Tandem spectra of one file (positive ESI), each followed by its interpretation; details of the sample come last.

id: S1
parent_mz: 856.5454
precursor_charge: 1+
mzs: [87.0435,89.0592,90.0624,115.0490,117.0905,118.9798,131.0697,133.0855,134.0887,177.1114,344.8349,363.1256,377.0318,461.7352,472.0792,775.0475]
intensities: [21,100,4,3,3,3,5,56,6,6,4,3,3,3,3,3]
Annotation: Best ion formula, uncertain: C38H82NO19+. Class: Organooxygen compounds. RT 8.5 min.
Annotated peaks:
  177.1114 C8H17O4+
  133.0855 C6H13O3+
  131.0697 C6H11O3+
  89.0592 C4H9O2+
  87.0435 C4H7O2+
Ranked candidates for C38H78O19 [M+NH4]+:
  CCC(CO)(COCCOCCOCCOCCOCCOCCOCCOCCO)COCCOCCOCCOCCOCCOCCOCCOCCO (in silico) 0.08
  OCCOCCOCCOCCOCCOCCOCCOCCOCCCCOCCOCCOCCOCCOCCOCCOCCOCCOCCO 0.04
  none of these 0.88

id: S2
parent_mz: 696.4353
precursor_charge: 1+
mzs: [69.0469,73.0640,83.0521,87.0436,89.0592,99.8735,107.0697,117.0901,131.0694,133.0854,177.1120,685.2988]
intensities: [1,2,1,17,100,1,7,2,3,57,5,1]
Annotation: Likely HO-PEG15-OH, OCCOCCOCCOCCOCCOCCOCCOCCOCCOCCOCCOCCOCCOCCOCCO (C30H62O16, [M+NH4]+). Class: Organooxygen compounds. RT 7.7 min.
Annotated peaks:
  177.1120 C8H17O4+ (*CCOCCOCCOCCO)
  133.0854 C6H13O3+ (*CCOCCOCCO)
  107.0697 C4H11O3+ (*OCCOCCO)
  89.0592 C4H9O2+ (*CCOCCO)
  87.0436 C4H7O2+
Ranked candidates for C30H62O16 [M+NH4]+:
  HO-PEG15-OH, OCCOCCOCCOCCOCCOCCOCCOCCOCCOCCOCCOCCOCCOCCOCCO 0.89
  none of these 0.11

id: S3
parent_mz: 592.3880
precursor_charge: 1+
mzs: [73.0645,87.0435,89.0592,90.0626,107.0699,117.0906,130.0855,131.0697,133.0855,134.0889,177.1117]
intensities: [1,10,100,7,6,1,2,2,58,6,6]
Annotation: Likely formula C26H54O13 ([M+NH4]+, ion C26H58NO13+). Class: Organooxygen compounds. RT 6.7 min.
Annotated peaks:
  177.1117 C8H17O4+
  133.0855 C6H13O3+
  107.0699 C4H11O3+
  89.0592 C4H9O2+
  87.0435 C4H7O2+
Ranked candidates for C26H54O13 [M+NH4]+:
  CCOCCOCCOCCOCCOCCOCCOCCOCCOCCOCCOCCOCCO 0.43
  OCCOCCOCCOCCOCCOCCCCOCCOCCOCCOCCOCCOCCO 0.05
  none of these 0.52

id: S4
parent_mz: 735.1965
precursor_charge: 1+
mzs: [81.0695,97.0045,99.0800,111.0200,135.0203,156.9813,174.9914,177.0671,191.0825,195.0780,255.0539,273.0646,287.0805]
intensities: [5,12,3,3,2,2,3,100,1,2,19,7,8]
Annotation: Candidate ion formulas, none certain: C27H41N2NaO18P+ (score 0.10, explains 100%). RT 7.9 min.

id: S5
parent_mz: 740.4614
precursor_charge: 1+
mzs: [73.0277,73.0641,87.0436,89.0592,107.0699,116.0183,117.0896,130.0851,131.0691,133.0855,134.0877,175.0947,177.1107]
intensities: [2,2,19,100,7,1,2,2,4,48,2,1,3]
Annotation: Likely HO-PEG16-OH, OCCOCCOCCOCCOCCOCCOCCOCCOCCOCCOCCOCCOCCOCCOCCOCCO (C32H66O17, [M+NH4]+). Class: Organooxygen compounds. RT 8.0 min.
Annotated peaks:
  133.0855 C6H13O3+ (*CCOCCOCCO)
  107.0699 C4H11O3+ (*OCCOCCO)
  89.0592 C4H9O2+ (*CCOCCO)
  87.0436 C4H7O2+
Ranked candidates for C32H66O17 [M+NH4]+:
  HO-PEG16-OH, OCCOCCOCCOCCOCCOCCOCCOCCOCCOCCOCCOCCOCCOCCOCCOCCO 0.84
  none of these 0.16

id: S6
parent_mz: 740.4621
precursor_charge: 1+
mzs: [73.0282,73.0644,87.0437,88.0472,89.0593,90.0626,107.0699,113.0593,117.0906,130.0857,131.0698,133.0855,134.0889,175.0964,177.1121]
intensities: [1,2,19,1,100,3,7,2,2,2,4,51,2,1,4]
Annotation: Likely HO-PEG16-OH, OCCOCCOCCOCCOCCOCCOCCOCCOCCOCCOCCOCCOCCOCCOCCOCCO (C32H66O17, [M+NH4]+). RT 8.1 min.
Annotated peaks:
  133.0855 C6H13O3+ (*CCOCCOCCO)
  107.0699 C4H11O3+ (*OCCOCCO)
  89.0593 C4H9O2+ (*CCOCCO)
  87.0437 C4H7O2+
Ranked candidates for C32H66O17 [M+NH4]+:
  HO-PEG16-OH, OCCOCCOCCOCCOCCOCCOCCOCCOCCOCCOCCOCCOCCOCCOCCOCCO 0.84
  none of these 0.16

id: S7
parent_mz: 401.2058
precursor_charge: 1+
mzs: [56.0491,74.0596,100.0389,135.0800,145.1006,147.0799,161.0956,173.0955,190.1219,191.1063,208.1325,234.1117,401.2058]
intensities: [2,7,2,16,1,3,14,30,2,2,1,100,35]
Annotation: Likely formula C22H28N2O5 ([M+H]+, ion C22H29N2O5+). RT 8.6 min.
Annotated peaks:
  401.2058 precursor
  234.1117 C13H16NO3+ loss of C9H13NO2
  173.0955 C12H13O+
  161.0956 C11H13O+
  135.0800 C9H11O+
  74.0596 C3H8NO+
Ranked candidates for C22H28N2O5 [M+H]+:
  CC(Cc1ccc(OCC2CNC(=O)O2)cc1)NCC(O)COc1ccccc1 (in silico) 0.20
  none of these 0.80

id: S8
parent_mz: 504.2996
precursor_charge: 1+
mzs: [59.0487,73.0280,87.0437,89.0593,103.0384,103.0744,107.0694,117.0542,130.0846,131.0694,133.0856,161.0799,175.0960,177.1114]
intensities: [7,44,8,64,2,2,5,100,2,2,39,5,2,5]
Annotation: Likely COC(=O)COCCOCCOCCOCCOCCOCCOCCOCCOCCO (C21H42O12, [M+NH4]+). RT 7.2 min.
Annotated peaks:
  177.1114 C8H17O4+ (*CCOCCOCCOCCO)
  161.0799 C7H13O4+
  133.0856 C6H13O3+ (*CCOCCOCCO)
  117.0542 C5H9O3+
  107.0694 C4H11O3+
  89.0593 C4H9O2+ (*CCOCCO)
  87.0437 C4H7O2+
  73.0280 C3H5O2+
  59.0487 C3H7O+
Ranked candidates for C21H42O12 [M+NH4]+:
  COC(=O)COCCOCCOCCOCCOCCOCCOCCOCCOCCO 0.77
  none of these 0.23

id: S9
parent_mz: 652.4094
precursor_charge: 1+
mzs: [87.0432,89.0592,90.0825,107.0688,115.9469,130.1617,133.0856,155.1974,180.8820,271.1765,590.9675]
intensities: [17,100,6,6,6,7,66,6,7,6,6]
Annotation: Likely HO-PEG14-OH, OCCOCCOCCOCCOCCOCCOCCOCCOCCOCCOCCOCCOCCOCCO (C28H58O15, [M+NH4]+). Class: Organooxygen compounds. RT 7.5 min.
Annotated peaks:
  133.0856 C6H13O3+ (*CCOCCOCCO)
  89.0592 C4H9O2+ (*CCOCCO)
  87.0432 C4H7O2+
Ranked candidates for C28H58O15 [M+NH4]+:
  HO-PEG14-OH, OCCOCCOCCOCCOCCOCCOCCOCCOCCOCCOCCOCCOCCOCCO 0.84
  none of these 0.16

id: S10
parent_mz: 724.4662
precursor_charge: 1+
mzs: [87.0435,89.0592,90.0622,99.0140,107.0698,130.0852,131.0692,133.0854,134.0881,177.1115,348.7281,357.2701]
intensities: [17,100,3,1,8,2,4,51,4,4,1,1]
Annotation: Best ion formula, uncertain: C32H70NO16+. RT 7.8 min.
Annotated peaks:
  177.1115 C8H17O4+
  133.0854 C6H13O3+
  107.0698 C4H11O3+
  89.0592 C4H9O2+
  87.0435 C4H7O2+
Ranked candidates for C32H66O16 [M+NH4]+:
  OCCOCCOCCOCCOCCOCCOCCOCCCCOCCOCCOCCOCCOCCOCCOCCO (in silico) 0.11
  CCOCCOCCOCCOCCOCCOCCOCCOCCOCCOCCOCCOCCOCCOCCOCCO 0.04
  none of these 0.85

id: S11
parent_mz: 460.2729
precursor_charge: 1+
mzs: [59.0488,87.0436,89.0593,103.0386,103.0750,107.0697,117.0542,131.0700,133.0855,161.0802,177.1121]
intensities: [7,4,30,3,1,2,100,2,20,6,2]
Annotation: Likely COC(=O)COCCOCCOCCOCCOCCOCCOCCOCCO (C19H38O11, [M+NH4]+). RT 6.9 min.
Annotated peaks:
  161.0802 C7H13O4+
  133.0855 C6H13O3+ (*CCOCCOCCO)
  117.0542 C5H9O3+
  89.0593 C4H9O2+ (*CCOCCO)
  59.0488 C3H7O+
Ranked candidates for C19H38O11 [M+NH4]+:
  COC(=O)COCCOCCOCCOCCOCCOCCOCCOCCO 0.74
  O=C(O)CCOCCOCCOCCOCCOCCOCCOCCOCCO 0.05
  none of these 0.21

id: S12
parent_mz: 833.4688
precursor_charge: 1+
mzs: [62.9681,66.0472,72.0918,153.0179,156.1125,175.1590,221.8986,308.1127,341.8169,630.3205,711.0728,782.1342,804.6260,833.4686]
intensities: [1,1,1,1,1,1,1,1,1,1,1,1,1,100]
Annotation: Best ion formula, uncertain: C36H74NaO19+. This ion alone may not settle the call. RT 8.5 min.

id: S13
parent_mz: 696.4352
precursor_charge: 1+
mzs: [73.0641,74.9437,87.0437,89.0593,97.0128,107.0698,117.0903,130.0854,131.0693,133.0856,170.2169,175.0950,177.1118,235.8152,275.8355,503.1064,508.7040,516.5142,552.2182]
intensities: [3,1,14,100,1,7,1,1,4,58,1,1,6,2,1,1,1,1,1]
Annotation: Likely HO-PEG15-OH, OCCOCCOCCOCCOCCOCCOCCOCCOCCOCCOCCOCCOCCOCCOCCO (C30H62O16, [M+NH4]+). RT 7.8 min.
Annotated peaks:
  177.1118 C8H17O4+ (*CCOCCOCCOCCO)
  133.0856 C6H13O3+ (*CCOCCOCCO)
  131.0693 C6H11O3+
  107.0698 C4H11O3+ (*OCCOCCO)
  89.0593 C4H9O2+ (*CCOCCO)
  87.0437 C4H7O2+
Ranked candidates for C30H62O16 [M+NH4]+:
  HO-PEG15-OH, OCCOCCOCCOCCOCCOCCOCCOCCOCCOCCOCCOCCOCCOCCOCCO 0.89
  none of these 0.11

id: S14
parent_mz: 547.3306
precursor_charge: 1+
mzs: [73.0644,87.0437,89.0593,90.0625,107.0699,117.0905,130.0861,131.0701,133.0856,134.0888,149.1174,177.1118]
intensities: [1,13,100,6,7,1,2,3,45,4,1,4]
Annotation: Likely dodecaethylene glycol, OCCOCCOCCOCCOCCOCCOCCOCCOCCOCCOCCOCCO (C24H50O13, [M+H]+). Class: Organooxygen compounds. RT 6.9 min.
Annotated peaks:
  133.0856 C6H13O3+ (*CCOCCOCCO)
  107.0699 C4H11O3+ (*OCCOCCO)
  89.0593 C4H9O2+ (*CCOCCO)
  87.0437 C4H7O2+
Ranked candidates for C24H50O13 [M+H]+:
  dodecaethylene glycol, OCCOCCOCCOCCOCCOCCOCCOCCOCCOCCOCCOCCO 0.84
  none of these 0.16

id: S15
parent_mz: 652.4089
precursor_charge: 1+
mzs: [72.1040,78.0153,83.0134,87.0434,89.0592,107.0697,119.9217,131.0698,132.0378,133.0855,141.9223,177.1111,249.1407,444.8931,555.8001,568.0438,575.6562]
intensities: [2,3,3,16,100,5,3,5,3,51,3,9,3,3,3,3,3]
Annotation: Likely HO-PEG14-OH, OCCOCCOCCOCCOCCOCCOCCOCCOCCOCCOCCOCCOCCOCCO (C28H58O15, [M+NH4]+). Class: Organooxygen compounds. RT 8.2 min.
Annotated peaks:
  177.1111 C8H17O4+ (*CCOCCOCCOCCO)
  133.0855 C6H13O3+ (*CCOCCOCCO)
  131.0698 C6H11O3+
  107.0697 C4H11O3+ (*OCCOCCO)
  89.0592 C4H9O2+ (*CCOCCO)
  87.0434 C4H7O2+
Ranked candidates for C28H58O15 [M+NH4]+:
  HO-PEG14-OH, OCCOCCOCCOCCOCCOCCOCCOCCOCCOCCOCCOCCOCCOCCO 0.85
  none of these 0.15

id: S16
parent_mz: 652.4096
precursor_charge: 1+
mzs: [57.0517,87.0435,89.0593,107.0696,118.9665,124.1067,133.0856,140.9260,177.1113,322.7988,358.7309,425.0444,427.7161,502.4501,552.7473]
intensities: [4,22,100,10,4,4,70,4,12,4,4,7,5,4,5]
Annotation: Likely HO-PEG14-OH, OCCOCCOCCOCCOCCOCCOCCOCCOCCOCCOCCOCCOCCOCCO (C28H58O15, [M+NH4]+). RT 7.4 min.
Annotated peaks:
  177.1113 C8H17O4+ (*CCOCCOCCOCCO)
  133.0856 C6H13O3+ (*CCOCCOCCO)
  107.0696 C4H11O3+ (*OCCOCCO)
  89.0593 C4H9O2+ (*CCOCCO)
  87.0435 C4H7O2+
Ranked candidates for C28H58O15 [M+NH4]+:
  HO-PEG14-OH, OCCOCCOCCOCCOCCOCCOCCOCCOCCOCCOCCOCCOCCOCCO 0.84
  none of these 0.16

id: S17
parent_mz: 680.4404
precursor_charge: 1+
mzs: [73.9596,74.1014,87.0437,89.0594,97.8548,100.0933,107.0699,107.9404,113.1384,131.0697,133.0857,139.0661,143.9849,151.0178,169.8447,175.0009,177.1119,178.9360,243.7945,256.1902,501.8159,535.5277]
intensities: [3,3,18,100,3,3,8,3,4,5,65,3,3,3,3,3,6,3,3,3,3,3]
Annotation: Tentatively OCCOCCOCCOCCOCCOCCOCCCCOCCOCCOCCOCCOCCOCCOCCO or a related isomer (C30H62O15, [M+NH4]+). Class: Organooxygen compounds. RT 7.6 min.
Annotated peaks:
  177.1119 C8H17O4+
  133.0857 C6H13O3+
  131.0697 C6H11O3+
  107.0699 C4H11O3+
  89.0594 C4H9O2+
  87.0437 C4H7O2+
Ranked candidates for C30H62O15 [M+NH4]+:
  CCOCCOCCOCCOCCOCCOCCOCCOCCOCCOCCOCCOCCOCCOCCO 0.30
  OCCOCCOCCOCCOCCOCCOCCCCOCCOCCOCCOCCOCCOCCOCCO 0.17
  none of these 0.53

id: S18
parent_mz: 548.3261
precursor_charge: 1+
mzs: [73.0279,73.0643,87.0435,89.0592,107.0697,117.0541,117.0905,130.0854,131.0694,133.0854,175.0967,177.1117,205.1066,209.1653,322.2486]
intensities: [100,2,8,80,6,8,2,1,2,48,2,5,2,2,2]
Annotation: Likely formula C23H46O13 ([M+NH4]+, ion C23H50NO13+). RT 7.6 min.
Annotated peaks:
  177.1117 C8H17O4+
  133.0854 C6H13O3+
  117.0541 C5H9O3+
  107.0697 C4H11O3+
  89.0592 C4H9O2+
  87.0435 C4H7O2+
  73.0279 C3H5O2+
Ranked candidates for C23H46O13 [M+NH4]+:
  O=COCCOCCOCCOCCOCCOCCOCCOCCOCCOCCOCCO (in silico) 0.20
  none of these 0.80

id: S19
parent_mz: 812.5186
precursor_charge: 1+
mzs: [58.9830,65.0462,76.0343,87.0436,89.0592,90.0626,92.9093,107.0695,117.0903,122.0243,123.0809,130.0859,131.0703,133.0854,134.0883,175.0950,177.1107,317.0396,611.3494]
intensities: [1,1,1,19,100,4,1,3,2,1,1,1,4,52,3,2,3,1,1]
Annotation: Likely formula C36H74O18 ([M+NH4]+, ion C36H78NO18+). RT 8.2 min.
Annotated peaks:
  133.0854 C6H13O3+
  131.0703 C6H11O3+
  89.0592 C4H9O2+
  87.0436 C4H7O2+
Ranked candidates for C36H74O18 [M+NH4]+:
  CCC(COCCOCCOCCOCCOCCO)(COCCOCCOCCOCCOCCO)COCCOCCOCCOCCOCCO 0.30
  CCC(COCCOCCOCCOCCO)(COCCOCCOCCOCCO)COCCOCCOCCOCCOCCOCCOCCO (in silico) 0.05
  CCC(CO)(COCCOCCOCCOCCOCCOCCOCCO)COCCOCCOCCOCCOCCOCCOCCOCCO (in silico) 0.04
  none of these 0.61

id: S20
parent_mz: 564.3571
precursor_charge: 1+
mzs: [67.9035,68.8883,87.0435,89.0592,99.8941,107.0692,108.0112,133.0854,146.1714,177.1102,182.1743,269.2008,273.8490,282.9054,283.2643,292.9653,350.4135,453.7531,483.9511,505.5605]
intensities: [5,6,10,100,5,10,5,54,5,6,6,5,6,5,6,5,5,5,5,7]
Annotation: [M+NH4]+ of C24H50O13; best candidate, uncertain: dodecaethylene glycol, OCCOCCOCCOCCOCCOCCOCCOCCOCCOCCOCCOCCO. This scan alone may not settle the call. RT 6.9 min.
Annotated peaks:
  133.0854 C6H13O3+
  107.0692 C4H11O3+
  89.0592 C4H9O2+
  87.0435 C4H7O2+
Ranked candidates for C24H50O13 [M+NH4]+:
  dodecaethylene glycol, OCCOCCOCCOCCOCCOCCOCCOCCOCCOCCOCCOCCO 0.53
  none of these 0.47

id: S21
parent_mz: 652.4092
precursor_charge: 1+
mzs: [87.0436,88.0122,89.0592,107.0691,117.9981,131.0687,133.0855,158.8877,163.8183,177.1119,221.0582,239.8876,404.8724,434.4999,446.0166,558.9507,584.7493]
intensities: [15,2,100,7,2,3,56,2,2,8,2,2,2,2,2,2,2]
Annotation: Likely HO-PEG14-OH, OCCOCCOCCOCCOCCOCCOCCOCCOCCOCCOCCOCCOCCOCCO (C28H58O15, [M+NH4]+). RT 7.5 min.
Annotated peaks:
  177.1119 C8H17O4+ (*CCOCCOCCOCCO)
  133.0855 C6H13O3+ (*CCOCCOCCO)
  107.0691 C4H11O3+ (*OCCOCCO)
  89.0592 C4H9O2+ (*CCOCCO)
  87.0436 C4H7O2+
Ranked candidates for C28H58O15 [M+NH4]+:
  HO-PEG14-OH, OCCOCCOCCOCCOCCOCCOCCOCCOCCOCCOCCOCCOCCOCCO 0.86
  none of these 0.14

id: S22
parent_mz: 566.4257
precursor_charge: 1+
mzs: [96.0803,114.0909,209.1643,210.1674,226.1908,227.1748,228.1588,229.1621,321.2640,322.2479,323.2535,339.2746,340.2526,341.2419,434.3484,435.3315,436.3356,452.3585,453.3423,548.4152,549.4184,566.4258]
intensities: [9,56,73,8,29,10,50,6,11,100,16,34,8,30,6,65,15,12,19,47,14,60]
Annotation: Best ion formula, uncertain: C30H56N5O5+. RT 7.7 min.
Annotated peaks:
  566.4258 precursor
  548.4152 C30H54N5O4+ loss of H2O
  453.3423 C24H45N4O4+ loss of C6H11NO
  452.3585 C24H46N5O3+ loss of C6H10O2
  435.3315 C24H43N4O3+ loss of C6H13NO2
  434.3484 C24H44N5O2+ loss of C6H12O3
  341.2419 C18H33N2O4+
  339.2746 C18H35N4O2+
  322.2479 C18H32N3O2+
  228.1588 C12H22NO3+
  227.1748 C12H23N2O2+
  226.1908 C12H24N3O+
  209.1643 C12H21N2O+
  114.0909 C6H12NO+
  96.0803 C6H10N+
Ranked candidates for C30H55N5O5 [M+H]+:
  O=C1CCCCCNC(=O)CCCCCNC(=O)CCCCCNC(=O)CCCCCNC(=O)CCCCCN1 0.11
  N#CCCCCCNC(=O)CCCCCNC(=O)CCCCCNC(=O)CCCCCNC(=O)CCCCCO (in silico) 0.07
  none of these 0.82

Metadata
Source given for the study: environmental samples
Instrument: Q Exactive
Preparation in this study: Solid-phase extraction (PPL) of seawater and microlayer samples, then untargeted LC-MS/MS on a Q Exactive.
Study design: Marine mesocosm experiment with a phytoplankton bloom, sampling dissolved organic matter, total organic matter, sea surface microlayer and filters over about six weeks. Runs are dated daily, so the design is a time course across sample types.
Material: sea surface microlayer
Setting: seaspray mesocosm
Extract: solid-phase extraction (PPL)
Project: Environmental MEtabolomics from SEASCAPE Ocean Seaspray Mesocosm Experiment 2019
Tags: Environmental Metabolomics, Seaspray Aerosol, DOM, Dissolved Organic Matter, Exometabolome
